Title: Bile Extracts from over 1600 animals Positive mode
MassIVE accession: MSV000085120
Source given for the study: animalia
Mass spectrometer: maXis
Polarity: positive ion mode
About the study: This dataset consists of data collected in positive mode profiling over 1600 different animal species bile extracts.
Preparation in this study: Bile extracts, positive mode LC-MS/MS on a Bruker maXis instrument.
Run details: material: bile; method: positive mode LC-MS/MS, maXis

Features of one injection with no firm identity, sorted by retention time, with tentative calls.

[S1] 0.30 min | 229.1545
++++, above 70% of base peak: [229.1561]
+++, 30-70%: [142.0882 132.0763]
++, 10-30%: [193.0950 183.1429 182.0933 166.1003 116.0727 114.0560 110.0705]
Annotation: The ion is C11H21N2O3+. A better scan would help confirm this.

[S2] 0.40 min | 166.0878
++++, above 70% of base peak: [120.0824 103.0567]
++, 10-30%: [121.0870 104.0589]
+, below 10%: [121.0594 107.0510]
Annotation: Best ion formula, uncertain: C9H12NO2+. A better scan would help confirm this. Much of the strong signal is not assigned to this ion.

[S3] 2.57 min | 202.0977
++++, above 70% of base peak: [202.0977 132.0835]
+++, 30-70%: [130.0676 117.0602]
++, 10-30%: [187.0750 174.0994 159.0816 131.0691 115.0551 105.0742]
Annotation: Best ion formula, uncertain: C11H12N3O+. A better scan would help confirm this. Much of the strong signal is not assigned to this ion.

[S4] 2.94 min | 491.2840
++++, above 70% of base peak: [185.1666 [C10H21N2O+]]
+++, 30-70%: [279.1358 [C14H19N2O4+] 213.1598 [C11H21N2O2+] 136.0761 [C8H10NO+] 116.0747]
++, 10-30%: [262.1019 [C9H16N3O6+] 185.1291 [C9H17N2O2+] 137.0771]
+, below 10%: [280.1384 186.1702]
Annotation: Ion C25H39N4O6+, likely [M+H]+ of C25H38N4O6; structure open. A better scan would help confirm this.

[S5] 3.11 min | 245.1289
++++, above 70% of base peak: [154.0760 120.0831 [C8H10N+]]
++, 10-30%: [217.1260 172.1095 103.0584 98.0627]
+, below 10%: [155.0763 153.0650 [C7H9N2O2+] 121.0822 99.0562 [C4H7N2O+]]
Annotation: Ion C14H17N2O2+, likely [M+H]+ of C14H16N2O2; structure open. A better scan would help confirm this.
Chance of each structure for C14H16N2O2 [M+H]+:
  0.24 cyclo(L-Phe-D-Pro), O=C1NC(Cc2ccccc2)C(=O)N2CCCC12
  0.76 none of these

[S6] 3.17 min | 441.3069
++++, above 70% of base peak: [229.1580 215.1415]
++, 10-30%: [216.1468 199.1764 183.1496 [C10H19N2O+]]
+, below 10%: [328.1116 326.2051 [C16H28N3O4+] 296.1965 [C15H26N3O3+] 256.1313 [C11H18N3O4+] 231.1268 [C12H15N4O+]]
Annotation: Ion C22H41N4O5+, likely [M+H]+ of C22H40N4O5; structure open. A better scan would help confirm this.

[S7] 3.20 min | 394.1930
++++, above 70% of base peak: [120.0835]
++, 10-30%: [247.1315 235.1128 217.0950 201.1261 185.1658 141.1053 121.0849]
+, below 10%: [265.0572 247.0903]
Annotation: Best ion formula, uncertain: C19H28N3O6+. A better scan would help confirm this. Much of the strong signal is not assigned to this ion.

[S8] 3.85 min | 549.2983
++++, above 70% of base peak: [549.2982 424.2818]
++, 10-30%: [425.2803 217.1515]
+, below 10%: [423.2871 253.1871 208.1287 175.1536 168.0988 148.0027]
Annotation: Formula candidates: C29H45N2O6S+ (93% of fragment height). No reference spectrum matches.

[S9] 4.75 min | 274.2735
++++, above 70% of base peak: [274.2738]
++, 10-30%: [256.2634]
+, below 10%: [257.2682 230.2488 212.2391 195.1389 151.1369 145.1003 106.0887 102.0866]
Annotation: Ion C16H36NO2+, likely [M+H]+ of C16H35NO2; structure open.

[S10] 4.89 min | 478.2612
++++, above 70% of base peak: [353.2437 217.1584 [C15H21O+]]
+++, 30-70%: [478.2609 [C26H40NO5S+ (precursor)] 354.2490 335.2304 208.0648 [C7H14NO4S+] 199.1494 [C15H19+] 177.1299 175.1500 [C13H19+] 126.0239 [C2H8NO3S+]]
Annotation: Ion C26H40NO5S+, likely [M+H]+ of C26H39NO5S; structure open. Class: Steroids and steroid derivatives.
Chance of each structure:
  0.17 CC(CCC(=O)NCCS(=O)(=O)O)C1CCC2C3C=CC4=CC(=O)CCC4(C)C3CCC12C as [M+H]+ (in silico)
  0.06 CC(CCC(=O)NCCS(=O)(=O)O)C1CCC2C3C(O)CC4=CC(=O)CCC4(C)C3CCC12C as [M+H-H2O]+
  0.77 none of these

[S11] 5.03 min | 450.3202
++++, above 70% of base peak: [414.2980 [C26H40NO3+] 339.2655 [C24H35O+]]
+++, 30-70%: [321.2553 [C24H33+] 215.1810 [C16H23+] 201.1624 [C15H21+] 177.1291 [C12H17O+] 175.1510 158.0816 [C7H12NO3+ (piece *C(C)CCC(=O)NCC(=O)O)]]
++, 10-30%: [340.2685 149.1356]
Annotation: Likely Glycoursodeoxycholic acid, CC(CCC(=O)NCC(=O)O)C1CCC2C3C(O)CC4CC(O)CCC4(C)C3CCC12C (C26H43NO5, [M+H]+).
Chance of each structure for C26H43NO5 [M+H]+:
  0.83 Glycoursodeoxycholic acid, CC(CCC(=O)NCC(=O)O)C1CCC2C3C(O)CC4CC(O)CCC4(C)C3CCC12C
  0.03 glycodeoxycholic acid, CC(CCC(=O)NCC(=O)O)C1CCC2C3CCC4CC(O)CCC4(C)C3CC(O)C12C
  0.14 none of these

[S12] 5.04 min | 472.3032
++++, above 70% of base peak: [472.3001 [C26H43NNaO5+ (precursor)]]
+++, 30-70%: [431.2787]
++, 10-30%: [432.2642 357.2838 [C24H37O2+]]
+, below 10%: [454.2902 [C26H41NNaO4+] 432.3149 431.2044 254.1696 177.1255 [C10H18NaO+] 105.0775]
Annotation: [M+Na]+ of C26H43NO5; probably Glycoursodeoxycholic acid, CC(CCC(=O)NCC(=O)O)C1CCC2C3C(O)CC4CC(O)CCC4(C)C3CCC12C or a near isomer. A better scan would help confirm this.
Chance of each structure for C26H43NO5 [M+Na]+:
  0.07 Glycohyodeoxycholic acid, CC(CCC(=O)NCC(=O)O)C1CCC2C3CC(O)C4CC(O)CCC4(C)C3CCC12C
  0.03 Glycoursodeoxycholic acid, CC(CCC(=O)NCC(=O)O)C1CCC2C3C(O)CC4CC(O)CCC4(C)C3CCC12C
  0.90 none of these

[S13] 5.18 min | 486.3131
++++, above 70% of base peak: [148.0039]
++, 10-30%: [486.3148]
+, below 10%: [361.2582 315.1651 185.1340 [C14H17+] 175.1516 154.1573 150.0025 149.0087 136.0865]
Annotation: Best ion formula, uncertain: C27H45NNaO5+. A better scan would help confirm this.
Chance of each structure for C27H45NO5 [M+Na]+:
  0.08 COC(=O)CNC(=O)CCC(C)C1CCC2C3C(O)CC4CC(O)CCC4(C)C3CCC12C
  0.05 Sarcoursodeoxycholic acid, CC(CCC(=O)N(C)CC(=O)O)C1CCC2C3C(O)CC4CC(O)CCC4(C)C3CCC12C
  0.03 CC(CCC(=O)NCCC(=O)O)C1CCC2C3CCC4CC(O)CCC4(C)C3CC(O)C12C
  0.84 none of these

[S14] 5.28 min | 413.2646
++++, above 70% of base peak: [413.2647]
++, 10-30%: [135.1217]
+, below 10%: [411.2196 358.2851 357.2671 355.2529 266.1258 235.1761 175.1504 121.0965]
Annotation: Best ion formula, uncertain: C24H38NaO4+.

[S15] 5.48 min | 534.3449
++++, above 70% of base peak: [383.3276]
+++, 30-70%: [384.3272 365.3190]
++, 10-30%: [463.2779 [C23H43O7S+] 401.3396 366.3247 255.2124 213.1661 147.1220 [C8H19S+] 135.1188 [C10H15+]]
Annotation: The ion is C27H52NO7S+. A better scan would help confirm this.

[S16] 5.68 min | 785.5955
++++, above 70% of base peak: [357.2776 [C24H37O2+]]
++, 10-30%: [358.2787 355.2598 337.2496 184.0750]
+, below 10%: [373.2689 356.2659 215.1831 195.1380 [C12H19O2+] 175.1523]
Annotation: Best ion formula, uncertain: C48H81O8+. A better scan would help confirm this.
Chance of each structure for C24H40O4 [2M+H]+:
  0.30 Deoxycholic acid, CC(CCC(=O)O)C1CCC2C3CCC4CC(O)CCC4(C)C3CC(O)C12C
  0.70 none of these

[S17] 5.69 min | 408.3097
++++, above 70% of base peak: [355.2625 [C24H35O2+]]
+++, 30-70%: [357.2763 337.2526 [C24H33O+]]
++, 10-30%: [356.2638 247.1702 [C16H23O2+] 201.1610 187.1491 [C14H19+] 175.1473 [C13H19+] 159.1195 149.1344 [C11H17+]]
Annotation: [M+NH4]+ of C24H38O4; a weak lead is 7alpha-hydroxy-3-oxo-5beta-cholan-24-oate, CC(CCC(=O)O)C1CCC2C3C(O)CC4CC(=O)CCC4(C)C3CCC12C or something close to it. Class: Steroids and steroid derivatives.
Chance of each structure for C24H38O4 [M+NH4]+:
  0.38 7alpha-hydroxy-3-oxo-5beta-cholan-24-oate, CC(CCC(=O)O)C1CCC2C3C(O)CC4CC(=O)CCC4(C)C3CCC12C
  0.24 12alpha-hydroxy-3-oxo-5beta-cholan-24-oate, CC(CCC(=O)O)C1CCC2C3CCC4CC(=O)CCC4(C)C3CC(O)C12C
  0.06 3beta-Hydroxy-11-oxo-5beta-cholan-24-oic Acid, CC(CCC(=O)O)C1CCC2C3CCC4CC(O)CCC4(C)C3C(=O)CC12C
  0.05 CC(CCC(=O)O)C1CCC2C3CC(=O)C4CC(O)CCC4(C)C3CCC12C
  0.27 none of these

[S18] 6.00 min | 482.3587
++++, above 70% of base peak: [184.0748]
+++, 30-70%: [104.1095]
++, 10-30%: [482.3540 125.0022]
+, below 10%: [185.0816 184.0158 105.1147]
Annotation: Probably LPC O-16:0, C24H52NO6P, as [M+H]+.

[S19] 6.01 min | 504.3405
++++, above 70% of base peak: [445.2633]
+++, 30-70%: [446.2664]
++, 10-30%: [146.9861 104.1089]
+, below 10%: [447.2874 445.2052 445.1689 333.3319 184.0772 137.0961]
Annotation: The ion is C24H52NNaO6P+. Much of the strong signal is not assigned to this ion.

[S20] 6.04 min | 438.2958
++++, above 70% of base peak: [266.2845 [C18H36N+]]
++, 10-30%: [284.2923 267.2877]
+, below 10%: [438.2928 420.2740 392.3276 364.2562 285.3029 268.2970 155.0095 [C3H8O5P+]]
Annotation: Tentatively the lipid LPE O-16:1 (C21H44NO6P, [M+H]+). A better scan would help confirm this.

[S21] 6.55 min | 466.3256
++++, above 70% of base peak: [294.3146 [C20H40N+]]
++, 10-30%: [312.3226 295.3186]
+, below 10%: [466.3232 393.2876 392.2932 [C20H43NO4P+] 313.3275 161.1293 155.0139]
Annotation: Ion C23H49NO6P+, likely [M+H]+ of C23H48NO6P; structure open. A better scan would help confirm this.

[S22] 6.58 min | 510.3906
++++, above 70% of base peak: [184.0749]
+++, 30-70%: [104.1115]
++, 10-30%: [510.3944 [C26H57NO6P+ (precursor)] 167.9832 125.0037]
+, below 10%: [507.3256 467.2554 324.2314 [C15H35NO4P+] 147.0041 [CH8O6P+] 124.9331]
Annotation: Probably LPC O-18:0, C26H56NO6P, as [M+H]+.

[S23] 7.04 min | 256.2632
++++, above 70% of base peak: [256.2629 [C16H34NO+ (precursor)]]
++, 10-30%: [102.0925 [C5H12NO+]]
+, below 10%: [204.9542 186.1875 [C11H24NO+] 151.1370 128.1074 [C7H14NO+] 116.1046 110.1064 109.1102 103.0943]
Annotation: Best ion formula, uncertain: C16H34NO+.
Chance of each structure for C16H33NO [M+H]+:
  0.16 N,N-dimethyltetradecanamide, CCCCCCCCCCCCCC(=O)N(C)C
  0.07 N-undecylpentanamide, CCCCCCCCCCCNC(=O)CCCC
  0.77 none of these

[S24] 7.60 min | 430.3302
++++, above 70% of base peak: [120.0827 [C8H10N+]]
++, 10-30%: [166.0870 [C9H12NO2+] 121.0932]
+, below 10%: [318.1772 231.1374 [C15H19O2+] 167.0834 149.0606 [C9H9O2+]]
Annotation: Ion C27H44NO3+, likely [M+H]+ of C27H43NO3; structure open. A better scan would help confirm this.

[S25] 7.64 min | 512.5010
++++, above 70% of base peak: [283.2645 [C18H35O2+] 256.2634 [C16H34NO+]]
+++, 30-70%: [512.5076 [C32H66NO3+ (precursor)]]
++, 10-30%: [284.2648 257.2628 228.2344 [C14H30NO+]]
+, below 10%: [311.2869 283.2072 274.2699 102.0940]
Annotation: The ion is C32H66NO3+. A better scan would help confirm this.

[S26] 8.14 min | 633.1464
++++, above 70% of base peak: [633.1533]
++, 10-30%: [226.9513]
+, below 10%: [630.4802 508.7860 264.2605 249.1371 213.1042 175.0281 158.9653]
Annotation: Likely siloxane background ion. A better scan would help confirm this.

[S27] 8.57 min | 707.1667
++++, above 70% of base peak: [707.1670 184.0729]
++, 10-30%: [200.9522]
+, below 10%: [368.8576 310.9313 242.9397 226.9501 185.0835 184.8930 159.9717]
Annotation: Likely siloxane background ion. A better scan would help confirm this.

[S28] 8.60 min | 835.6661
++++, above 70% of base peak: [776.5922 [C44H84NNaO6P+] 652.5966]
+++, 30-70%: [835.6749 [C47H93N2NaO6P+ (precursor)] 777.5881 [C43H83N2NaO6P+] 653.6020 226.9482 184.0709 146.9837]
++, 10-30%: [778.5568 654.6106]
Annotation: Probably SM 42:2;O2, C47H93N2O6P, as [M+Na]+.

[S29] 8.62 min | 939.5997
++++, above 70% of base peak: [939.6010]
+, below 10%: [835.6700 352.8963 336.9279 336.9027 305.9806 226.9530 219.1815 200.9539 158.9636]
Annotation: Best ion formula, uncertain: C51H88O13P+. A better scan would help confirm this.

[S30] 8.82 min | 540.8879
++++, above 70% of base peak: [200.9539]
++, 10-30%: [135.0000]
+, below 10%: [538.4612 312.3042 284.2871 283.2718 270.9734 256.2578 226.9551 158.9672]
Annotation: Likely inorganic or metal-containing ion.
